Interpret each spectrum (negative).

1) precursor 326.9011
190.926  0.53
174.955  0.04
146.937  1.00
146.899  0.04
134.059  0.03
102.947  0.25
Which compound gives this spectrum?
Likely inorganic or metal-containing ion. Confidence 0.80. Retention 11.5 min. CE 25.

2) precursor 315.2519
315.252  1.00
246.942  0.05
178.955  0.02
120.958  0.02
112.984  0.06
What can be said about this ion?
Tentative composition C18H35O4-. A better scan would help confirm this. Retention 11.5 min. CE 25.

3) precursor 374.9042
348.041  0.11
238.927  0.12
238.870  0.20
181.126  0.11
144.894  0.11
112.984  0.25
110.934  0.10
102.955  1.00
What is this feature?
Reads as salt cluster ion (C5H5O10ClNa5-). Confidence 0.97. Retention 11.5 min. CE 25.

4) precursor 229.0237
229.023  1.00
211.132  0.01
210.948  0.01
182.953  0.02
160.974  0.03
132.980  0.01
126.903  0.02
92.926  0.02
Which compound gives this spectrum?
Likely inorganic or metal-containing ion. Confidence 0.80. Retention 11.5 min. CE 25.

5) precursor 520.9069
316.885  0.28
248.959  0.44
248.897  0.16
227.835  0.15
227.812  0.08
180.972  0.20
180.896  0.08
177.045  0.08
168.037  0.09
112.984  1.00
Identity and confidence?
Likely inorganic or metal-containing ion. Confidence 0.80. Retention 11.5 min. CE 25.

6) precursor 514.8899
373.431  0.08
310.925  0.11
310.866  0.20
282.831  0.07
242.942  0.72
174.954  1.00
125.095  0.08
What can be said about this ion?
Likely inorganic or metal-containing ion. Confidence 0.80. Retention 11.5 min. CE 25.

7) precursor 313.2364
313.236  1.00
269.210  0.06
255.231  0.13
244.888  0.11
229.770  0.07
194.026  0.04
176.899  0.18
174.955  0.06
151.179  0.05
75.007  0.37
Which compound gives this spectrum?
Tentative composition C18H33O4-. Retention 11.6 min. CE 25.

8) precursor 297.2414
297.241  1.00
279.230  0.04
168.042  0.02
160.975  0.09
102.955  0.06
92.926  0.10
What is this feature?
Likely inorganic or metal-containing ion. Confidence 0.80. Retention 11.6 min. CE 25.

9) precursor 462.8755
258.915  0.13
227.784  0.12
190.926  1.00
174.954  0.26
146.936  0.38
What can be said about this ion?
Likely inorganic or metal-containing ion. Confidence 0.80. Retention 11.6 min. CE 25.

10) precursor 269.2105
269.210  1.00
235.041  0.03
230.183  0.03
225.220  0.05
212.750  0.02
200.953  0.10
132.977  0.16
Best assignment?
Tentative composition C16H29O3-. A better scan would help confirm this. Retention 11.6 min. CE 25.

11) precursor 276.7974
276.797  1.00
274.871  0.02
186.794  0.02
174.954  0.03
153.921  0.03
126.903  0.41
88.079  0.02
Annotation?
Likely inorganic or metal-containing ion. Confidence 0.65. Retention 11.6 min. CE 25.

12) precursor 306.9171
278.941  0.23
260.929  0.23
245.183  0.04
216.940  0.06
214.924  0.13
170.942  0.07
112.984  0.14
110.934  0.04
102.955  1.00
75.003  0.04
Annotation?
Likely inorganic or metal-containing ion. Confidence 0.80. Retention 11.6 min. CE 25.

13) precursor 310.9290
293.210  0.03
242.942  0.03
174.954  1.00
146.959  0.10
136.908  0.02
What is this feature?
Likely inorganic or metal-containing ion. Confidence 0.80. Retention 11.6 min. CE 25.

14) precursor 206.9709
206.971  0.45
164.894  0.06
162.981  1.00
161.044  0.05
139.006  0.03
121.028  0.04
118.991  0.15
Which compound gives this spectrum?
Likely inorganic or metal-containing ion. A better scan would help confirm this. Confidence 0.78. Retention 11.6 min. CE 25.

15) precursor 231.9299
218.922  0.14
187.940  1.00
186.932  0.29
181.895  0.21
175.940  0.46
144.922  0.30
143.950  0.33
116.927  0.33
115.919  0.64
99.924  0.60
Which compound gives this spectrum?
Likely inorganic or metal-containing ion. Confidence 0.80. Retention 11.6 min. CE 25.

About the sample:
Species: Mus musculus
Instrument: Thermo Q Exactive Plus Orbitrap
Preparation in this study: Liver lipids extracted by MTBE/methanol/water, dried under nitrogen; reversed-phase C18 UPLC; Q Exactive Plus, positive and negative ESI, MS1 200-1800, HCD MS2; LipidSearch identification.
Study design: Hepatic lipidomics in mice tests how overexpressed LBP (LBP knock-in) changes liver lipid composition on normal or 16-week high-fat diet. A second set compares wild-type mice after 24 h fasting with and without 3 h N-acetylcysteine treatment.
Method: negative mode, reversed phase C18
Genotype: LBP overexpression knock-in (LBP KI/KI)
Time: 16 weeks
Treatment: high-fat diet
Material: liver
Data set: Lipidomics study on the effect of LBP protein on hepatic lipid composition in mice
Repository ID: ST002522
